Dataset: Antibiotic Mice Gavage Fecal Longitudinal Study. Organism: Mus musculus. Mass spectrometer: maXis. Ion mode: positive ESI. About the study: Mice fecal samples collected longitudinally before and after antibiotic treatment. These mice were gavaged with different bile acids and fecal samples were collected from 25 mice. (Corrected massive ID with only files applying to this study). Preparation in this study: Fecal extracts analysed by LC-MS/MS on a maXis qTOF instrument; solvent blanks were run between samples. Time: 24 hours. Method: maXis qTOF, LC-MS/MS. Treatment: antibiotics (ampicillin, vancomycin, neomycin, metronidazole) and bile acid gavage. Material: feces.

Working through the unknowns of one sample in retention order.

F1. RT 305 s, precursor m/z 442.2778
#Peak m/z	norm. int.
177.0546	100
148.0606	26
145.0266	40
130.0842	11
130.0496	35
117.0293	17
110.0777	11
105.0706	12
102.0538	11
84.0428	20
Tentative composition C23H40NO7+. (p = 0.77).
Peak assignments: 102.0538 C4H8NO2+; 105.0706 C8H9+; 130.0496 C5H8NO3+; 148.0606 C5H10NO4+; 177.0546 C10H9O3+

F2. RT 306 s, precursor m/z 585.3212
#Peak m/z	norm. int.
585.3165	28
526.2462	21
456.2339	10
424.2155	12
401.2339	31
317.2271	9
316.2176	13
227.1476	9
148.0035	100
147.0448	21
Mass differences fit C3H9N to 526.2462.

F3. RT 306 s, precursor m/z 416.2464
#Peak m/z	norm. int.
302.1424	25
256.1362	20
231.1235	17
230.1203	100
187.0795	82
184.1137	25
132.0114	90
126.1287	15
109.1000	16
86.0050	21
Tentative composition C21H38NO5S+. A better scan would help confirm this. (p = 0.75).
Peak assignments: 109.1000 C8H13+; 187.0795 C9H15O2S+; 230.1203 C11H20NO2S+; 256.1362 C13H22NO2S+; 302.1424 C14H24NO4S+

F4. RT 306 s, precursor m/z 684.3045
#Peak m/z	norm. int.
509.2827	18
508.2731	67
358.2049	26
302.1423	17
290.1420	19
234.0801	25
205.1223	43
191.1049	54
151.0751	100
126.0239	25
Tentative composition C33H50NO12S+. (p = 0.58).
Candidates for C33H49NO12S [M+H]+, with the chance of each: CC(=CCCC1(C)CCc2cc(OC3OC(C(=O)O)C(O)C(O)C3O)c(C)c(C)c2O1)CCC=C(C)CCC(=O)NCCS(=O)(=O)O (in silico) (0.14); something else (0.86)
Peak assignments: 151.0751 C9H11O2+; 205.1223 C13H17O2+; 234.0801 C9H16NO4S+; 290.1420 C13H24NO4S+; 508.2731 C27H42NO6S+

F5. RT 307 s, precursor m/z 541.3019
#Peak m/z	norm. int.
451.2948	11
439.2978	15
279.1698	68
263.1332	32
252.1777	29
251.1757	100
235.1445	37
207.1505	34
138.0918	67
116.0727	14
Tentative composition C29H41N4O6+. A better scan would help confirm this. (p = 0.73).
Peak assignments: 138.0918 C8H12NO+; 235.1445 C13H19N2O2+; 251.1757 C14H23N2O2+; 263.1332 C9H19N4O5+; 279.1698 C15H23N2O3+; 451.2948 C28H39N2O3+ loss of CH2N2O3

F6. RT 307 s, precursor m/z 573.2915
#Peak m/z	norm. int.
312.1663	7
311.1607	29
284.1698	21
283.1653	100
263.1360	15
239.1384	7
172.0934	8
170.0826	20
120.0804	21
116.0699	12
Tentative composition C29H41N4O8+. A better scan would help confirm this. (p = 0.77).
Peak assignments: 116.0699 C5H10NO2+; 120.0804 C8H10N+; 170.0826 C11H10N2+•; 239.1384 C12H19N2O3+; 283.1653 C14H23N2O4+; 311.1607 C15H23N2O5+

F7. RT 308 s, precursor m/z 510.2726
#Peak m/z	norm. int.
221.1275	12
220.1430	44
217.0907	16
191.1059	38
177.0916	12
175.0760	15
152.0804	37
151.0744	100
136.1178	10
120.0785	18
No annotation.

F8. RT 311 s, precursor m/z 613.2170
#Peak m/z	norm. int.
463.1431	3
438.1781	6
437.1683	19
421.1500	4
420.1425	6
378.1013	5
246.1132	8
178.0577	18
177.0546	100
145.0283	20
Tentative composition C34H33N2O9+. (p = 0.63).
Peak assignments: 145.0283 C9H5O2+; 177.0546 C10H9O3+; 246.1132 C14H16NO3+; 420.1425 C24H22NO6+; 421.1500 C21H25O9+; 437.1683 C24H25N2O6+

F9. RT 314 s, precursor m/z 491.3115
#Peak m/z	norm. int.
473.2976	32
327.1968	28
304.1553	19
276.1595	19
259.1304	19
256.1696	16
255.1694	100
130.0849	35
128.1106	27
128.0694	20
Tentative composition C27H43N2O6+. A better scan would help confirm this. (p = 0.79).
Candidates for C27H42N2O6 [M+H]+, with the chance of each: CC12CCC(=O)C=C1CCC1C2C(O)CC2(C)C1CCC2(O)C(=O)COC(=O)C(N)CCCCN (0.15); something else (0.85)
Peak assignments: 128.0694 C6H10NO2+; 255.1694 C13H23N2O3+; 256.1696 C17H22NO+; 276.1595 C16H22NO3+; 304.1553 C17H22NO4+; 327.1968 C21H27O3+; 473.2976 C27H41N2O5+ loss of H2O

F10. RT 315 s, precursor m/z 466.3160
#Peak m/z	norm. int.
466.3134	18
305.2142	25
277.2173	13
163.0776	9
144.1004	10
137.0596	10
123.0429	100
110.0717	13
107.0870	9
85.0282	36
Tentative composition C26H44NO6+. (p = 0.80).
Peak assignments: 85.0282 C4H5O2+; 123.0429 C7H7O2+; 137.0596 C8H9O2+; 277.2173 C18H29O2+; 466.3134 C26H44NO6+ (precursor)

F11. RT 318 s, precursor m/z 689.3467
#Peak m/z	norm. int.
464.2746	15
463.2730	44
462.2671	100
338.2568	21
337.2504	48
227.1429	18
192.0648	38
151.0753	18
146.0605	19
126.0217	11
Tentative composition C36H53N2O9S+. (p = 0.53).
Candidates for C36H52N2O9S [M+H]+, with the chance of each: CC(CCC(=O)NCCS(=O)(=O)O)C1CCC2C3C(O)CC4CC(OC(=O)CC5C(=O)Nc6ccccc65)CCC4(C)C3CC(O)C12C (in silico) (0.16); something else (0.84)
Peak assignments: 126.0217 C2H8NO3S+; 146.0605 C9H8NO+; 151.0753 C9H11O2+; 192.0648 C10H10NO3+; 227.1429 C16H19O+; 338.2568 C19H34N2O3+•

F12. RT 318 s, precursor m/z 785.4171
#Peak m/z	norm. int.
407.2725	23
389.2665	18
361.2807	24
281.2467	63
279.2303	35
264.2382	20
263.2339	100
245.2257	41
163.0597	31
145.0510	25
Tentative composition C36H65O18+. A better scan would help confirm this. (p = 0.83).
Candidates for C36H64O18 [M+H]+, with the chance of each: 17-[(O-glucosyl-(1->2)-glucosyl)oxy]-oleate-glucoside, CC(CCCCCCC=CCCCCCCCC(=O)OC1OC(CO)C(O)C(O)C1O)OC1OC(CO)C(O)C(O)C1OC1OC(CO)C(O)C(O)C1O (0.05); CC(CCCCCCC=CCCCCCCCC(=O)OCC1OC(O)C(O)C(O)C1O)OC1OC(CO)C(O)C(O)C1OC1OC(CO)C(O)C(O)C1O (0.05); CCCC(O)CC(=O)OCC1OC(OC2C(COC(C)=O)OC(OCC(O)CCCCCCCCCCCCC(O)C(=O)O)C(O)C2O)C(O)C(O)C1O (0.04); something else (0.86)
Peak assignments: 163.0597 C6H11O5+; 245.2257 C18H29+; 279.2303 C18H31O2+; 281.2467 C18H33O2+; 389.2665 C24H37O4+; 407.2725 C31H35+

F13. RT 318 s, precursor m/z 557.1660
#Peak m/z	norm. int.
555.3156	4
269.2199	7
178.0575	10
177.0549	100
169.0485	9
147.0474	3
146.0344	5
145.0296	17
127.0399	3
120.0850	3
Tentative composition C28H29O12+. A better scan would help confirm this. (p = 0.74).
Peak assignments: 169.0485 C8H9O4+; 177.0549 C10H9O3+

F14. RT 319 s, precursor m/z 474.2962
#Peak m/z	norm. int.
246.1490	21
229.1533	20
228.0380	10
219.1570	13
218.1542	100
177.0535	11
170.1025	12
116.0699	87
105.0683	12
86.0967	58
Tentative composition C26H40N3O5+. A better scan would help confirm this. (p = 0.78).
Peak assignments: 86.0967 C5H12N+; 116.0699 C5H10NO2+; 177.0535 C10H9O3+; 218.1542 C14H20NO+; 229.1533 C11H21N2O3+; 246.1490 C15H20NO2+

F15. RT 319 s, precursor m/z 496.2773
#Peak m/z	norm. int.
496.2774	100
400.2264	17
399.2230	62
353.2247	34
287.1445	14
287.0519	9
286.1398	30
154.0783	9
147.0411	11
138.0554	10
Ion C26H39N3NaO5+, likely [M+Na]+ of C26H39N3O5; structure open. Likely class: Carboxylic acids and derivatives. This ion alone may not settle the call. (p = 0.82).
Peak assignments: 138.0554 C7H8NO2+; 147.0411 C7H8NaO2+; 154.0783 C12H10+•; 287.0519 C11H10N3NaO5+•; 399.2230 C21H32N2NaO4+ loss of C5H7NO; 496.2774 C26H39N3NaO5+ (precursor)

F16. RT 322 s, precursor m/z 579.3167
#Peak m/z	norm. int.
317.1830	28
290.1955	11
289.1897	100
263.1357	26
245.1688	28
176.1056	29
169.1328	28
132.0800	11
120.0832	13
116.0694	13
Ion C32H43N4O6+, likely [M+H]+ of C32H42N4O6; structure open. (p = 0.79).
Peak assignments: 132.0800 C9H10N+; 169.1328 C9H17N2O+; 263.1357 C9H19N4O5+; 289.1897 C17H25N2O2+

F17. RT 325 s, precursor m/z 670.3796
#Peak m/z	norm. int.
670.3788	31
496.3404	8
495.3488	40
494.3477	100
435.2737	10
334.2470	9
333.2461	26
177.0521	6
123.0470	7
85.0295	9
Ion C34H56NO12+, likely [M+H]+ of C34H55NO12; structure open. (p = 0.86).
Candidates for C34H55NO12 [M+H]+, with the chance of each: C[N+](C)(C)CC(CC(=O)[O-])OC(=O)CCCCCCCCCCCCCCc1cc(O)cc(OC2OC(C(=O)O)C(O)C(O)C2O)c1 (in silico) (0.22); something else (0.78)
Peak assignments: 333.2461 C24H31N+•; 435.2737 C25H39O6+; 494.3477 C28H48NO6+; 496.3404 C31H46NO4+; 670.3788 C34H56NO12+ (precursor)

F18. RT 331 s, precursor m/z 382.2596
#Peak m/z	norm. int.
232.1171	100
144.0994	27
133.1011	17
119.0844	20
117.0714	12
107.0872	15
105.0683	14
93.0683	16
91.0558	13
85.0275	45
The ion is C21H36NO5+. A better scan would help confirm this. (p = 0.94).
Peak assignments: 85.0275 C4H5O2+; 119.0844 C9H11+; 133.1011 C10H13+; 232.1171 C10H18NO5+

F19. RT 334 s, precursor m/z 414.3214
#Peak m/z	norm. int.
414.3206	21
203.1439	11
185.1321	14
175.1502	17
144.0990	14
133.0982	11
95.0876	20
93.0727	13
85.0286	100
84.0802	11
Tentatively the lipid CAR 16:1;O (C23H43NO5, [M+H]+). (p = 0.58).
Peak assignments: 84.0802 C5H10N+; 85.0286 C4H5O2+; 185.1321 C14H17+; 203.1439 C14H19O+; 414.3206 C23H44NO5+ (precursor)

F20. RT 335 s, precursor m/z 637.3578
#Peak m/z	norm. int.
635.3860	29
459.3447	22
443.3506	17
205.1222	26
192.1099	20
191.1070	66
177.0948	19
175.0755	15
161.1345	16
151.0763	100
Tentative composition C34H53O11+. This ion alone may not settle the call.

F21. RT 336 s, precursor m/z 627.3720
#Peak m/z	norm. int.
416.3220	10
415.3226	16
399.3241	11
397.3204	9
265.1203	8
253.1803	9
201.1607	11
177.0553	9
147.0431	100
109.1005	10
The ion is C33H55O11+. A better scan would help confirm this. (p = 0.97).
Peak assignments: 109.1005 C8H13+; 147.0431 C9H7O2+; 177.0553 C10H9O3+; 253.1803 C15H25O3+; 265.1203 C18H17O2+; 399.3241 C27H43O2+; 415.3226 C27H43O3+

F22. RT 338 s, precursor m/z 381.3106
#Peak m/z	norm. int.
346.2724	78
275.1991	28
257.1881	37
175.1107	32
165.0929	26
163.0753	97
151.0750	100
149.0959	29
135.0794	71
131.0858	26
Tentative composition C22H41N2O3+. (p = 0.55).
Peak assignments: 131.0858 C10H11+; 135.0794 C9H11O+; 149.0959 C10H13O+; 151.0750 C9H11O2+; 163.0753 C10H11O2+; 175.1107 C12H15O+; 346.2724 C22H36NO2+ loss of H2O + NH3

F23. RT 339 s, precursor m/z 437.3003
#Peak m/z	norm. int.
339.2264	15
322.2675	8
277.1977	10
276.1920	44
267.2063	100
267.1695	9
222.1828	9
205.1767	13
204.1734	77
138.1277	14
Tentative composition C24H41N2O5+. (p = 0.55).
Peak assignments: 138.1277 C9H16N+; 204.1734 C14H22N+; 267.1695 C14H23N2O3+; 267.2063 C15H27N2O2+; 339.2264 C18H31N2O4+ loss of C6H10O

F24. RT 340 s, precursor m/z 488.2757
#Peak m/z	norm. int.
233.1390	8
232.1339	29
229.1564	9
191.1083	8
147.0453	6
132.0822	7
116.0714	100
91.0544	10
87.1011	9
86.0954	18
Ion C26H38N3O6+, likely [M+H]+ of C26H37N3O6; structure open. Likely class: Carboxylic acids and derivatives. A better scan would help confirm this. (p = 0.87).
Peak assignments: 86.0954 C5H12N+; 91.0544 C7H7+; 116.0714 C5H10NO2+; 232.1339 C14H18NO2+

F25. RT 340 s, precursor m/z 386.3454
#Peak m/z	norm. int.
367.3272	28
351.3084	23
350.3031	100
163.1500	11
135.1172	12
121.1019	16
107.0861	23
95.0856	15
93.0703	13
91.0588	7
Small ions: 135.1172 C10H15+, 121.1019 C9H13+, 107.0861 C8H11+, 95.0856 C7H11+, 93.0703 C7H9+.

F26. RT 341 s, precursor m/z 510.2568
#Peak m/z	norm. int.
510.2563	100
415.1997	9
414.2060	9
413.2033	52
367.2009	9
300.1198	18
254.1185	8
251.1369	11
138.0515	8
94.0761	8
Ion C26H37N3NaO6+, likely [M+Na]+ of C26H37N3O6; structure open. A better scan would help confirm this. (p = 0.76).
Peak assignments: 251.1369 C11H20N2NaO3+; 254.1185 C16H16NO2+; 413.2033 C21H30N2NaO5+ loss of C5H7NO; 510.2563 C26H37N3NaO6+ (precursor)

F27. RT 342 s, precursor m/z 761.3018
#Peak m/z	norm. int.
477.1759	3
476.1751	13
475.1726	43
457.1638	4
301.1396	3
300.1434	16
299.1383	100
[M+H]+ of C39H44N4O12; a weak lead is Bilirubin glucuronide, C=CC1=C(C)C(=Cc2[nH]c(Cc3[nH]c(C=C4NC(=O)C(C)=C4C=C)c(C)c3CCC(=O)O)c(CCC(=O)OC3OC(C(=O)O)C(O)C(O)C3O)c2C)NC1=O or something close to it. (p = 0.52).
Candidates for C39H44N4O12 [M+H]+, with the chance of each: Bilirubin glucuronide, C=CC1=C(C)C(=Cc2[nH]c(Cc3[nH]c(C=C4NC(=O)C(C)=C4C=C)c(C)c3CCC(=O)O)c(CCC(=O)OC3OC(C(=O)O)C(O)C(O)C3O)c2C)NC1=O (0.23); mono(glucosyluronic acid)bilirubin, C=CC1=C(C)C(=Cc2[nH]c(Cc3[nH]c(C=C4NC(=O)C(C)=C4C=C)c(C)c3CCC(=O)OC3OC(C(=O)O)C(O)C(O)C3O)c(CCC(=O)O)c2C)NC1=O (0.21); C=CC1=C(C)C(=Cc2[nH]c(Cc3[nH]c(C=C4NC(=O)C(C)=C4C=C)c(C)c3CCC(=O)O)c(CCC(=O)OC3C(O)C(O)OC(C(=O)O)C3O)c2C)NC1=O (0.03); C=CC1=C(C)C(=Cc2[nH]c(Cc3[nH]c(C=C4NC(=O)C(C)=C4C=C)c(C)c3CCC(=O)O)c(CCC(=O)OC3C(O)OC(C(=O)O)C(O)C3O)c2C)NC1=O (0.03); something else (0.50)
Peak assignments: 299.1383 C17H19N2O3+

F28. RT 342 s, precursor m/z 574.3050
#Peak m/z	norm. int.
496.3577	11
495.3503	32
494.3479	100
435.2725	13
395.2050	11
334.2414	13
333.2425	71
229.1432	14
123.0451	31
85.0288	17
Ion C28H48NO9S+, likely [M+H]+ of C28H47NO9S; structure open. (p = 0.87).
Candidates for C28H47NO9S [M+H]+, with the chance of each: C[N+](C)(C)CC(CC(=O)[O-])OC(=O)CCCCCCCCCCCCCCc1cc(O)cc(OS(=O)(=O)O)c1 (in silico) (0.21); something else (0.79)
Peak assignments: 85.0288 C4H5O2+; 229.1432 C12H21O4+; 333.2425 C21H33O3+; 334.2414 C17H36NO3S+; 435.2725 C25H39O6+; 494.3479 C28H48NO6+ loss of SO3

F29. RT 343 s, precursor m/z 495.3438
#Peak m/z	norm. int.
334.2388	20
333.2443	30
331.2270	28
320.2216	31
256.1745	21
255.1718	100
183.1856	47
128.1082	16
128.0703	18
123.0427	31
Tentative composition C27H47N2O6+. (p = 0.83).
Peak assignments: 128.0703 C6H10NO2+; 183.1856 C11H23N2+; 320.2216 C19H30NO3+; 331.2270 C21H31O3+; 333.2443 C24H31N+•; 334.2388 C20H32NO3+

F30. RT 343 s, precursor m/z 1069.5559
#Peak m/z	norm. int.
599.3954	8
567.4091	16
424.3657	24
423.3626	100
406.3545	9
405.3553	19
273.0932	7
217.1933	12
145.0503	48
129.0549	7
[M+H]+ of C54H84O21; a weak lead is Soyasaponin bg, CC1=C(O)C(=O)CC(OC2CC(C)(C)CC3C4=CCC5C6(C)CCC(OC7OC(C(=O)O)C(O)C(O)C7OC7OC(CO)C(O)C(O)C7OC7OC(C)C(O)C(O)C7O)C(C)(CO)C6CCC5(C)C4(C)CCC23C)O1 or something close to it. (p = 0.68).
Candidates for C54H84O21 [M+H]+, with the chance of each: Soyasaponin bg, CC1=C(O)C(=O)CC(OC2CC(C)(C)CC3C4=CCC5C6(C)CCC(OC7OC(C(=O)O)C(O)C(O)C7OC7OC(CO)C(O)C(O)C7OC7OC(C)C(O)C(O)C7O)C(C)(CO)C6CCC5(C)C4(C)CCC23C)O1 (0.68); something else (0.32)
Peak assignments: 129.0549 C6H9O3+; 145.0503 C6H9O4+; 405.3553 C23H49O5+; 423.3626 C30H47O+

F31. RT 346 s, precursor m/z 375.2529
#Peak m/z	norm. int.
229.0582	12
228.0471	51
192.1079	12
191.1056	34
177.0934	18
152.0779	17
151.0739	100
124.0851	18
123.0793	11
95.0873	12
Tentative composition C23H35O4+. Much of the strong signal is not assigned to this ion.

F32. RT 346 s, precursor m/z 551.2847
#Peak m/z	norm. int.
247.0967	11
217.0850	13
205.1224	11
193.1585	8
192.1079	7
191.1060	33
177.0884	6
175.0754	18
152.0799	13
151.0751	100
Tentative composition C29H43O10+. This ion alone may not settle the call. (p = 0.84).
Peak assignments: 151.0751 C9H11O2+; 175.0754 C11H11O2+; 191.1060 C12H15O2+; 193.1585 C13H21O+; 205.1224 C13H17O2+; 217.0850 C13H13O3+; 247.0967 C14H15O4+

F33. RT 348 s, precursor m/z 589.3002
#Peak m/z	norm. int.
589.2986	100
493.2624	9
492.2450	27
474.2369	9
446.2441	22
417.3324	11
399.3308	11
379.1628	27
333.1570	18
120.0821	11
Unassigned.

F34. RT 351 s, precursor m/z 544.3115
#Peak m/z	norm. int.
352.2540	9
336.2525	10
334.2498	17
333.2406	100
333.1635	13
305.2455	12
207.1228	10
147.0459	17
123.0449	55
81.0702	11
Ion C27H46NO10+, likely [M+NH4]+ of C27H42O10; structure open. A better scan would help confirm this. (p = 0.83).
Candidates for C27H42O10 [M+NH4]+, with the chance of each: O=C(O)CCCCCCCCCCCCCCc1cc(O)cc(OC2OC(C(=O)O)C(O)C(O)C2O)c1 (in silico) (0.13); something else (0.87)
Peak assignments: 81.0702 C6H9+; 123.0449 C7H7O2+; 207.1228 C9H19O5+; 305.2455 C20H33O2+; 333.2406 C21H33O3+; 334.2498 C21H34O3+•; 336.2525 C20H34NO3+
